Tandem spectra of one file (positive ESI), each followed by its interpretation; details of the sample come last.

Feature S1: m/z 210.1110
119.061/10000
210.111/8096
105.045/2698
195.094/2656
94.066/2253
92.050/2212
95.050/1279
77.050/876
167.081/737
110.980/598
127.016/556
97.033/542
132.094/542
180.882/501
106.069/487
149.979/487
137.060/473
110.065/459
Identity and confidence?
Composition C9H17NNaO3+; not identified further. This ion alone may not settle the call. Some main peaks are unassigned, so the spectrum may be mixed. RT 2.5 min.

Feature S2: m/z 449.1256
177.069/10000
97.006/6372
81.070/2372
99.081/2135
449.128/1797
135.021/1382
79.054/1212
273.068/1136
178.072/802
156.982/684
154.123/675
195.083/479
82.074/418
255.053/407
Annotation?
Main product ions: 273.068 C8H19O6P2+, 135.021 C4H8O3P+, 99.081 C6H11O+, 97.006 CH6O3P+, 81.070 C6H9+, 79.054 C6H7+. [M+H]+ of C15H31O9P3; best candidate, uncertain: CCC1(COP(C)(=O)OCC2(CC)COP(C)(=O)OC2)COP(C)(=O)OC1. Class: Organic phosphonic acids and derivatives. RT 2.5 min.
Chance of each structure for C15H31O9P3 [M+H]+: CCC1(COP(C)(=O)OCC2(CC)COP(C)(=O)OC2)COP(C)(=O)OC1: 0.64; not listed: 0.36

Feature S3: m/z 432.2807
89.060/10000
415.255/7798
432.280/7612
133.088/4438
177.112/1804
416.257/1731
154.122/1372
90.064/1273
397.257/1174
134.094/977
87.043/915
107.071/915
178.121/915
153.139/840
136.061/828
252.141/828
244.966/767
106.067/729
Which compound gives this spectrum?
Composition C18H42NO10+; not identified further. Class: Organooxygen compounds. This scan alone may not settle the call. RT 2.5 min.

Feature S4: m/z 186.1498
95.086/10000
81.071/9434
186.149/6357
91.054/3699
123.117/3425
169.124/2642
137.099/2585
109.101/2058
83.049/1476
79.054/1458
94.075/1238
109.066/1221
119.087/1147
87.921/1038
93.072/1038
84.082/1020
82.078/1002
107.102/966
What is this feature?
Peaks explained: 95.086 C7H11+, 81.071 C6H9+. Composition C10H20NO2+; not identified further. RT 2.7 min.
Chance of each structure for C10H19NO2 [M+H]+: Atagabalin, CC1CC(CN)(CC(=O)O)CC1C: 0.30; not listed: 0.70

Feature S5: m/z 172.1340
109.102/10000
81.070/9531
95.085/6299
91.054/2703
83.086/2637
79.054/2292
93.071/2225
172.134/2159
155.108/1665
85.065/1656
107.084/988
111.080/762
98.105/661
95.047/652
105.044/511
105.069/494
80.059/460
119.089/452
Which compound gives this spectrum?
Composition C9H18NO2+; not identified further. This scan alone may not settle the call. RT 2.6 min.

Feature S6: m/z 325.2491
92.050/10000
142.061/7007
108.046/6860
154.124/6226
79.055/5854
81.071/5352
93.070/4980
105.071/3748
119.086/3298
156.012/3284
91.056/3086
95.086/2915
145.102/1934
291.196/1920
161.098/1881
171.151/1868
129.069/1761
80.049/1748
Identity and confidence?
Best ion formula, uncertain: C18H33N2O3+. This scan alone may not settle the call. RT 2.8 min.

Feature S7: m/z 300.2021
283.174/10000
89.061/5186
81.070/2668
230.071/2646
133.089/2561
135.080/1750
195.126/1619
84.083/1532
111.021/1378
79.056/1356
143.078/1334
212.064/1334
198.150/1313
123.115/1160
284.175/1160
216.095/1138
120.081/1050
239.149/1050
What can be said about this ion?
Precursor loses NH3 to 283.174. Fragments with one fitting formula: 89.061 C4H9O2+, 84.083 C5H10N+, 79.056 C6H7+. Often a marker: 89.061 (polyethylene glycol unit), 84.083 (lysine or pipecolate immonium); isomers are possible. RT 2.4 min.

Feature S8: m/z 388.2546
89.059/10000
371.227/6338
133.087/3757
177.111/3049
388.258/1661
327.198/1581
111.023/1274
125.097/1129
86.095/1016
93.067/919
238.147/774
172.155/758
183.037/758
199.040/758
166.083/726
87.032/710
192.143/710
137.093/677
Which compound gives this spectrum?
Main product ions: 371.227 C16H35O9+, 177.111 C8H17O4+, 133.087 C6H13O3+, 89.059 C4H9O2+. Likely Octaethylene glycol, OCCOCCOCCOCCOCCOCCOCCOCCO (C16H34O9, [M+NH4]+). RT 2.5 min.
Chance of each structure for C16H34O9 [M+NH4]+: Octaethylene glycol, OCCOCCOCCOCCOCCOCCOCCOCCO: 0.83; not listed: 0.17

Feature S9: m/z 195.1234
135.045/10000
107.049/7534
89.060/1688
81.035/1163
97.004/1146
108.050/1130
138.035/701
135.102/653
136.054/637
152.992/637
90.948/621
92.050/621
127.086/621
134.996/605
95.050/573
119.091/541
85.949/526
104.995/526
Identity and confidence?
Best ion formula, uncertain: C11H16NO2+. The selected precursor is its M+1 isotope peak. RT 2.3 min.

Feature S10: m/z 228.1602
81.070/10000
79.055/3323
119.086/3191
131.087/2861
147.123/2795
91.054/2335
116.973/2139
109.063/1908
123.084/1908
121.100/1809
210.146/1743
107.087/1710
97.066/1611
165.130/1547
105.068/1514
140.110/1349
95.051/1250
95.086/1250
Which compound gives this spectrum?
Main product ions: 81.070 C6H9+, 79.055 C6H7+. Best ion formula, uncertain: C12H22NO3+. RT 2.7 min.

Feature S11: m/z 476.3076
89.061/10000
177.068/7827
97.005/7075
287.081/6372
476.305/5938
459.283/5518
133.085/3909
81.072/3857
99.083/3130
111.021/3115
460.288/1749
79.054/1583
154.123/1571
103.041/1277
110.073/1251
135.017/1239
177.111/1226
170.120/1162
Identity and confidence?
[M+NH4]+ of C20H42O11; a weak lead is decaethylene glycol, OCCOCCOCCOCCOCCOCCOCCOCCOCCOCCO or something close to it. RT 2.5 min.
Chance of each structure for C20H42O11 [M+NH4]+: decaethylene glycol, OCCOCCOCCOCCOCCOCCOCCOCCOCCOCCO: 0.34; not listed: 0.66

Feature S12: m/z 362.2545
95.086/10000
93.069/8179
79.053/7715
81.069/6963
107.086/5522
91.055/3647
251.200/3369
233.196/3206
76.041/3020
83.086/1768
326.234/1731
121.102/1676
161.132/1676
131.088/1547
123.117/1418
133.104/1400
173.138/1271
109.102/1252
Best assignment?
Ion C18H36NO6+, likely [M+H]+ of C18H35NO6; structure open. Class: Carboxylic acids and derivatives. This scan alone may not settle the call. RT 2.6 min.
Chance of each structure for C18H35NO6 [M+H]+: O=C(O)CNC(=O)CCCCCCCC(O)C(O)CCCCCCO (in silico): 0.11; not listed: 0.89

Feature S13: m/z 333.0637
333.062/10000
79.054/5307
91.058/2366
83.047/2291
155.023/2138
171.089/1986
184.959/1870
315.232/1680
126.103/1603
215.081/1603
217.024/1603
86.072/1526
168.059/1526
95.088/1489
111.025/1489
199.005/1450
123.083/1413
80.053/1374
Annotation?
Composition C12H14N4NaO4S+; not identified further. This ion alone may not settle the call. RT 2.7 min.

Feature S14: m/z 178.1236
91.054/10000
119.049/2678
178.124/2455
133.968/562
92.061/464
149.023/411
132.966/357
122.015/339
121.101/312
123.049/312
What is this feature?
Composition C11H16NO+; not identified further. This scan alone may not settle the call. RT 2.3 min.

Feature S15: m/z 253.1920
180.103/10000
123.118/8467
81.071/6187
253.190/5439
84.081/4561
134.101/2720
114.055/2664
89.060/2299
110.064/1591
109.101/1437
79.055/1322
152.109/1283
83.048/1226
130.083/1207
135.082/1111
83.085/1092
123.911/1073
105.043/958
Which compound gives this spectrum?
Assigned ions: 180.103 C10H14NO2+, 123.118 C9H15+, 114.055 C5H8NO2+, 109.101 C8H13+, 84.081 C5H10N+, 81.071 C6H9+. Ion C14H25N2O2+, likely [M+H]+ of C14H24N2O2; structure open. RT 2.4 min.
Chance of each structure for C14H24N2O2 [M+H]+: CC1CC(=O)N(C2CC(C)(C)NC(C)(C)C2)C1=O: 0.24; 1-(2,2,6,6-tetramethylpiperidin-4-yl)piperidine-2,6-dione, CC1(C)CC(N2C(=O)CCCC2=O)CC(C)(C)N1: 0.20; not listed: 0.56

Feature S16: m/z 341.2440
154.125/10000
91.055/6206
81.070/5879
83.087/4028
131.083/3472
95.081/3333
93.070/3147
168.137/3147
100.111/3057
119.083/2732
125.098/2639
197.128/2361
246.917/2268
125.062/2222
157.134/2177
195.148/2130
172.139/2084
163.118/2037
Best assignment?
Ion C18H33N2O4+, likely [M+H]+ of C18H32N2O4; structure open. This scan alone may not settle the call. RT 2.9 min.

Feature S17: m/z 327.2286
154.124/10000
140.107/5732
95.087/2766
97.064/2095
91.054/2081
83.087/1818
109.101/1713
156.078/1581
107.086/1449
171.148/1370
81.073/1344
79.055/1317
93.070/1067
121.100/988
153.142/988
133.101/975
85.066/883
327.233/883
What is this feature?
Assigned ions: 154.124 C9H16NO+, 140.107 C8H14NO+, 97.064 C6H9O+, 95.087 C7H11+. Best ion formula, uncertain: C17H31N2O4+. RT 2.6 min.

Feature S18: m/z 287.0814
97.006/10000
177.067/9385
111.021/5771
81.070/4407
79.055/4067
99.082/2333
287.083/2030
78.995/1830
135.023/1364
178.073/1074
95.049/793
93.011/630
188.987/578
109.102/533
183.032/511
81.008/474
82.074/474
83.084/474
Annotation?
Peaks explained: 177.067 C7H14O3P+, 97.006 CH6O3P+, 81.070 C6H9+, 79.055 C6H7+. Ion C9H21O6P2+, likely [M+H]+ of C9H20O6P2; structure open. RT 2.5 min.
Chance of each structure for C9H20O6P2 [M+H]+: CCC1(COP(C)(=O)OC)COP(C)(=O)OC1: 0.41; COP1(=O)OC(C)(P(=O)(OC)OC)CC1(C)C: 0.03; not listed: 0.56

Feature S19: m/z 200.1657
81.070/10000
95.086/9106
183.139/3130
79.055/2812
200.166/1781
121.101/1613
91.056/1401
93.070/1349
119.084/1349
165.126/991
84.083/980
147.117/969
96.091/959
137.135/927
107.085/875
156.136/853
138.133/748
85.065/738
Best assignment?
Peaks explained: 183.139 C11H19O2+, 121.101 C9H13+, 95.086 C7H11+, 91.056 C7H7+, 81.070 C6H9+, 79.055 C6H7+. Best ion formula, uncertain: C11H22NO2+. RT 2.8 min.

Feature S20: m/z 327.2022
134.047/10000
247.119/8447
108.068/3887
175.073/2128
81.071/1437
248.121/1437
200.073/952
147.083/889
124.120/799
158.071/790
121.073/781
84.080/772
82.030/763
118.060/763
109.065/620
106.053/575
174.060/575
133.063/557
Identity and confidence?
Best ion formula, uncertain: C14H31O8+. This ion alone may not settle the call. Some main peaks are unassigned, so the spectrum may be mixed. RT 2.4 min.

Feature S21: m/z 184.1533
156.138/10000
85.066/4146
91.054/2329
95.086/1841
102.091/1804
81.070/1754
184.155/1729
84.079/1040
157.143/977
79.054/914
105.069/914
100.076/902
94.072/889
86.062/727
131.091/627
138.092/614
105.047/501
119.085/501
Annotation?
No annotation. RT 2.8 min.

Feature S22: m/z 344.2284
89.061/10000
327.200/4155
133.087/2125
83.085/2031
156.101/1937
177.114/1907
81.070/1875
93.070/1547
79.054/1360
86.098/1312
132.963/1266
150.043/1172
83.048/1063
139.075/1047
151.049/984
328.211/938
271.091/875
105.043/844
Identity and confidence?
Peaks explained: 327.200 C14H31O8+, 89.061 C4H9O2+. [M+NH4]+ of C14H30O8; best candidate, uncertain: heptaethylene glycol, OCCOCCOCCOCCOCCOCCOCCO. RT 2.4 min.
Chance of each structure for C14H30O8 [M+NH4]+: heptaethylene glycol, OCCOCCOCCOCCOCCOCCOCCO: 0.62; not listed: 0.38

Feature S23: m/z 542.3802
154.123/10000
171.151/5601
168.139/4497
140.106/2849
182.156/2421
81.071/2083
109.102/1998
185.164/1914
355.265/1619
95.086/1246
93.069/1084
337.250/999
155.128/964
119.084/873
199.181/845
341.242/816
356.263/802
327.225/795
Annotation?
Fragments with one fitting formula: 81.071 C6H9+. RT 2.8 min.

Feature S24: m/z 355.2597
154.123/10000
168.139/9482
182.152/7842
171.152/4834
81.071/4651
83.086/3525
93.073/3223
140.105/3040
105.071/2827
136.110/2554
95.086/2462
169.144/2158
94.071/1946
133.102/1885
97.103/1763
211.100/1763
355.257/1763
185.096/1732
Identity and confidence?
Assigned ions: 168.139 C10H18NO+, 154.123 C9H16NO+, 140.105 C8H14NO+, 105.071 C8H9+, 83.086 C6H11+, 81.071 C6H9+. Best ion formula, uncertain: C19H35N2O4+. RT 2.8 min.
Chance of each structure for C19H34N2O4 [M+H]+: COC1CCC(C(O)CNC(=O)C2CC3CCCC(C)C3NO2)CC1: 0.18; not listed: 0.82

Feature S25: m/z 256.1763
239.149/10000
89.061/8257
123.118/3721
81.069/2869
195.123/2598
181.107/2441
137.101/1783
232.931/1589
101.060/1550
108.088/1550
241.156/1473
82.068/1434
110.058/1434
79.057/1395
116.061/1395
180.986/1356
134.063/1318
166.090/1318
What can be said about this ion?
Precursor loses NH3 to 239.149. Fragments with one fitting formula: 123.118 C9H15+. RT 2.4 min.

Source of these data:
Acquired on: maXis
Run type: blank
Data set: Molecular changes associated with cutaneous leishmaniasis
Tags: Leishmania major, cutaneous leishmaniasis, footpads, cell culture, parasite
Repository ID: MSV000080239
